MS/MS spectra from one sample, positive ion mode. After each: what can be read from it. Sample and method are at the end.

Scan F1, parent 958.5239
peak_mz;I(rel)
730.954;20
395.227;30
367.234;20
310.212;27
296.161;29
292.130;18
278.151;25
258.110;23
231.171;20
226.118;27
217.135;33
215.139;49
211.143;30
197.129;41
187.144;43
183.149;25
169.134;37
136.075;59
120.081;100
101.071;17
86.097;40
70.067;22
Low-mass fragments fit 120.081 C8H10N+, 101.071 C4H9N2O+. Often a marker: 120.081 (phenylalanine immonium); isomers are possible. No confident formula. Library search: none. It comes off at 320 s.

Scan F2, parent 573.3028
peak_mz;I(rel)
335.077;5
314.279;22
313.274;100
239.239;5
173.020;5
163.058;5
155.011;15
Probably LPI 16:0, C25H49O12P, as [M+H]+. It comes off at 404 s.
Annotated peaks: m/z 313.274 C19H37O3+; m/z 173.020 C3H10O6P+; m/z 155.011 C3H8O5P+

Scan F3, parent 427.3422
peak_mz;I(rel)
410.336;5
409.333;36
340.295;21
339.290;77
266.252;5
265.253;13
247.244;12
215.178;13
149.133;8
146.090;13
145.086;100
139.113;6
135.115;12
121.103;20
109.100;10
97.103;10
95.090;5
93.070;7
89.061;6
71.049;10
Ion formula probably C25H47O5+. It comes off at 575 s.
Annotated peaks: m/z 409.333 C25H45O4+ (loss of H2O); m/z 339.290 C21H39O3+ (loss of C4H8O2); m/z 265.253 C18H33O+; m/z 149.133 C11H17+; m/z 145.086 C7H13O3+; m/z 139.113 C9H15O+; m/z 93.070 C7H9+; m/z 71.049 C4H7O+

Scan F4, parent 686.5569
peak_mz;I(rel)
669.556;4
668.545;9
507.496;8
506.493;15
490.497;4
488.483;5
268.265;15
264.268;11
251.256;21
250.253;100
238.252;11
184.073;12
Tentatively the lipid HexCer 33:1;O2 (C39H75NO8, [M+H]+). It comes off at 607 s.
Annotated peaks: m/z 668.545 C39H74NO7+ (loss of H2O); m/z 506.493 C33H64NO2+; m/z 490.497 C33H64NO+; m/z 488.483 C33H62NO+; m/z 264.268 C18H34N+; m/z 250.253 C17H32N+; m/z 238.252 C16H32N+; m/z 184.073 C9H12O4+•

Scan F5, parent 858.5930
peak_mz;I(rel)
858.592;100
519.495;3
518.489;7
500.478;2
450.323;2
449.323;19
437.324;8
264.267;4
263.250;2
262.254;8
Ion formula probably C46H84NO13+. This scan alone may not settle the call. It comes off at 579 s.

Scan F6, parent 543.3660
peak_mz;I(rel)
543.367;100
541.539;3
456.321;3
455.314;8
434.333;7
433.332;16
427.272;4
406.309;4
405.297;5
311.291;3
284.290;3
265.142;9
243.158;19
Ion formula probably C31H52NaO6+. It comes off at 610 s.
Annotated peaks: m/z 543.367 C31H52NaO6+ (precursor); m/z 456.321 C27H45NaO4+•; m/z 455.314 C27H44NaO4+ (loss of C4H8O2); m/z 433.332 C27H45O4+; m/z 406.309 C25H42O4+•; m/z 405.297 C23H42NaO4+; m/z 265.142 C13H22NaO4+; m/z 243.158 C13H23O4+

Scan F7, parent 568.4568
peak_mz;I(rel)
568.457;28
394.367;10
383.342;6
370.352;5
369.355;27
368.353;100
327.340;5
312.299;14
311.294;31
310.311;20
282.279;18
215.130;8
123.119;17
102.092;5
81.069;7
C33H62NO6+; most likely C33H61NO6 as [M+H]+. No structure assigned. It comes off at 510 s.
Annotated peaks: m/z 568.457 C33H62NO6+ (precursor); m/z 394.367 C25H48NO2+; m/z 368.353 C23H46NO2+; m/z 311.294 C20H39O2+; m/z 310.311 C20H40NO+; m/z 282.279 C18H36NO+; m/z 102.092 C5H12NO+; m/z 81.069 C6H9+
Candidates for C33H61NO6 [M+H]+, with the chance of each: CCCCCCCCCCCCCCCCCC(=O)OCCN1C(C)(C)CC(OC(=O)CCC(=O)O)CC1(C)C (in silico): 0.21; something else: 0.79

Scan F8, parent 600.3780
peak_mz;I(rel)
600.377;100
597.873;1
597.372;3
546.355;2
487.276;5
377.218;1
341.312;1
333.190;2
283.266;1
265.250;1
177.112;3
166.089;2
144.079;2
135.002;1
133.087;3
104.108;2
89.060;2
Low-mass fragments fit 133.087 C6H13O3+, 89.060 C4H9O2+. Often a marker: 133.087 (polyethylene glycol unit), 89.060 (polyethylene glycol unit); isomers are possible. No confident formula. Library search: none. It comes off at 458 s.

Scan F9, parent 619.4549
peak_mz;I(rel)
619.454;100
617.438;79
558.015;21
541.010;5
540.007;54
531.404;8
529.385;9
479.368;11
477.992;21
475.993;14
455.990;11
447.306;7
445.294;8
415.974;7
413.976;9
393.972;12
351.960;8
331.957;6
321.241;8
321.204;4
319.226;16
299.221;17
Ion formula probably C35H64NaO7+. It comes off at 621 s.

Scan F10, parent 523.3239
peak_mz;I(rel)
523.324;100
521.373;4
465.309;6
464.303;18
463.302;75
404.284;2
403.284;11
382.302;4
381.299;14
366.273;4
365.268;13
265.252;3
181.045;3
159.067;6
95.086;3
Tentatively 2,3-diacetyloxypropyl 12-acetyloxyoctadecanoate, CCCCCCC(CCCCCCCCCCC(=O)OCC(COC(C)=O)OC(C)=O)OC(C)=O or a related isomer (C27H48O8, [M+Na]+). It comes off at 550 s.
Annotated peaks: m/z 523.324 C27H48NaO8+ (precursor); m/z 463.302 C25H44NaO6+ (loss of C2H4O2); m/z 95.086 C7H11+
Candidates for C27H48O8 [M+Na]+, with the chance of each: 2,3-diacetyloxypropyl 12-acetyloxyoctadecanoate, CCCCCCC(CCCCCCCCCCC(=O)OCC(COC(C)=O)OC(C)=O)OC(C)=O: 0.37; 1,3-diacetyloxypropan-2-yl 12-acetyloxyoctadecanoate, CCCCCCC(CCCCCCCCCCC(=O)OC(COC(C)=O)COC(C)=O)OC(C)=O: 0.07; CCCCCCCC(CCCCCCCCCC(=O)OCC(COC(C)=O)OC(C)=O)OC(C)=O: 0.06; 2,3-diacetyloxypropyl 3-acetyloxyoctadecanoate, CCCCCCCCCCCCCCCC(CC(=O)OCC(COC(C)=O)OC(C)=O)OC(C)=O: 0.03; something else: 0.47

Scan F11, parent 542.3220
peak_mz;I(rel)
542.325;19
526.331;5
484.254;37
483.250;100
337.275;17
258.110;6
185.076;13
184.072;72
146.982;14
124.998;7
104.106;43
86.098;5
Probably LPC 18:2, C26H50NO7P, as [M+Na]+. It comes off at 408 s.
Annotated peaks: m/z 542.325 C26H50NNaO7P+ (precursor); m/z 483.250 C23H41NaO7P+ (loss of C3H9N); m/z 337.275 C21H37O3+; m/z 184.072 C9H12O4+•; m/z 146.982 C2H5NaO4P+; m/z 104.106 C5H14NO+

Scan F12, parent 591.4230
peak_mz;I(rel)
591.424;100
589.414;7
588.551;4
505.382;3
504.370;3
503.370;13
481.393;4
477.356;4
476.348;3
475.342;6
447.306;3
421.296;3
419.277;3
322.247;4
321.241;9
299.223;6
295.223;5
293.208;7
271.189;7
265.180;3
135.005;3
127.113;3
C33H60NaO7+; most likely C33H60O7 as [M+Na]+. No structure assigned. It comes off at 618 s.
Annotated peaks: m/z 591.424 C33H60NaO7+ (precursor); m/z 503.370 C29H52NaO5+ (loss of C4H8O2); m/z 477.356 C27H50NaO5+; m/z 475.342 C27H48NaO5+; m/z 421.296 C25H41O5+; m/z 419.277 C23H40NaO5+; m/z 299.223 C17H31O4+; m/z 271.189 C13H28NaO4+; m/z 265.180 C16H25O3+; m/z 135.005 C5H4NaO3+

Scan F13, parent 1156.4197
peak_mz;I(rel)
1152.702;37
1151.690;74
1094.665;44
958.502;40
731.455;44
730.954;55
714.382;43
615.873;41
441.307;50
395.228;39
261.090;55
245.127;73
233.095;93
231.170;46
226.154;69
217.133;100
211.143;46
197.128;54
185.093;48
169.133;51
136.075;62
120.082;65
Low-mass fragments fit 120.082 C8H10N+. Often a marker: 120.082 (phenylalanine immonium); isomers are possible. No confident formula. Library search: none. It comes off at 324 s.

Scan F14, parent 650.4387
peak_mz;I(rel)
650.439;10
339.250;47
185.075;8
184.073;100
Probably PC 25:1;O, C33H64NO9P, as [M+H]+. It comes off at 483 s.
Annotated peaks: m/z 650.439 C33H65NO9P+ (precursor); m/z 184.073 C5H15NO4P+

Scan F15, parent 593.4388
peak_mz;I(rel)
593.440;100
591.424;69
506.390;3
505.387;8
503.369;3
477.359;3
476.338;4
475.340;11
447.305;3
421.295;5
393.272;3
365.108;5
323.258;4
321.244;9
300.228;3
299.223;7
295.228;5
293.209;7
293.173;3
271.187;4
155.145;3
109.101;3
Ion formula probably C33H62NaO7+. It comes off at 613 s.

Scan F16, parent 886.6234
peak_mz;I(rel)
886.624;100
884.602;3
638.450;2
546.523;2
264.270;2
Composition C46H89NNaO13+; not identified further. This ion alone may not settle the call. It comes off at 614 s.
Annotated peaks: m/z 886.624 C46H89NNaO13+ (precursor); m/z 638.450 C32H64NO11+; m/z 546.523 C34H69NNaO2+; m/z 264.270 C18H34N+

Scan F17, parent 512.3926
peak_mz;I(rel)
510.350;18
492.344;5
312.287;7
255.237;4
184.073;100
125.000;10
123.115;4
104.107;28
Low-mass fragments fit 104.107 C5H14NO+. Often a marker: 104.107 (choline); isomers are possible. Formula candidates: C27H55NNaO6+ (score 0.11, explains 64%). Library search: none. It comes off at 438 s.

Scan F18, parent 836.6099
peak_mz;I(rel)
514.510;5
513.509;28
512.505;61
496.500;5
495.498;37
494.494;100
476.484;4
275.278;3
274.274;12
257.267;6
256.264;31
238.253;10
Probably Hex2Cer 32:0;O2, C44H85NO13, as [M+H]+. It comes off at 579 s.
Annotated peaks: m/z 512.505 C32H66NO3+; m/z 494.494 C32H64NO2+; m/z 476.484 C32H62NO+; m/z 274.274 C16H36NO2+; m/z 256.264 C16H34NO+; m/z 238.253 C16H32N+

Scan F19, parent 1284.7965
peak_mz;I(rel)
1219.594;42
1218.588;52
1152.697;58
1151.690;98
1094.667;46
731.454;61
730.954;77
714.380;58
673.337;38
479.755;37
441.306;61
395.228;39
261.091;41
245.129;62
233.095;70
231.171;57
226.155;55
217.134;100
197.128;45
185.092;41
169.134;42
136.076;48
Low-mass fragments fit 169.134 C9H17N2O+, 136.076 C8H10NO+. Often a marker: 136.076 (tyrosine immonium); isomers are possible. No confident formula. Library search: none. It comes off at 321 s.

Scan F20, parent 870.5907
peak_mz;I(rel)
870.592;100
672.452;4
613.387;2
Lipid Hex2Cer 33:1;O2 (C45H85NO13, [M+Na]+); chains and positions are not fixed. This ion alone may not settle the call. It comes off at 586 s.
Annotated peaks: m/z 870.592 C45H85NNaO13+ (precursor); m/z 672.452 C32H66NO13+

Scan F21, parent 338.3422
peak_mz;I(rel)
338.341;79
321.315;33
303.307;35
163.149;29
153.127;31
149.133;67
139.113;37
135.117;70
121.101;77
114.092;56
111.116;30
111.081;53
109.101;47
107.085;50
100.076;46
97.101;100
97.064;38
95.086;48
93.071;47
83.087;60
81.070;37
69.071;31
Tentatively the lipid FA 22:1 amide (C22H43NO, [M+H]+). It comes off at 582 s.
Annotated peaks: m/z 338.341 C22H44NO+ (precursor); m/z 321.315 C22H41O+ (loss of NH3); m/z 163.149 C12H19+; m/z 153.127 C10H17O+; m/z 149.133 C11H17+; m/z 135.117 C10H15+; m/z 121.101 C9H13+; m/z 114.092 C6H12NO+; m/z 111.116 C8H15+; m/z 111.081 C7H11O+; m/z 109.101 C8H13+; m/z 107.085 C8H11+; m/z 100.076 C5H10NO+; m/z 97.101 C7H13+; m/z 95.086 C7H11+; m/z 93.071 C7H9+; m/z 81.070 C6H9+; m/z 69.071 C5H9+

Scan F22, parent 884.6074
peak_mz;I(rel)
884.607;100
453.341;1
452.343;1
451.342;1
Probably Hex2Cer 34:1;O2, C46H87NO13, as [M+Na]+. This scan alone may not settle the call. It comes off at 603 s.
Annotated peaks: m/z 884.607 C46H87NNaO13+ (precursor); m/z 453.341 C33H43N+•; m/z 451.342 C27H47O5+

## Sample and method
Organism or sample type: Bos taurus (cow) with fermenting bacteria
MS platform: maXis
Run details: method: C18 reverse phase, positive ESI, maXis Impact; extract: ethanol-water (19:1); material: milk with yogurt culture; brand: homemade (Horizon milk + Voskos yogurt)
Data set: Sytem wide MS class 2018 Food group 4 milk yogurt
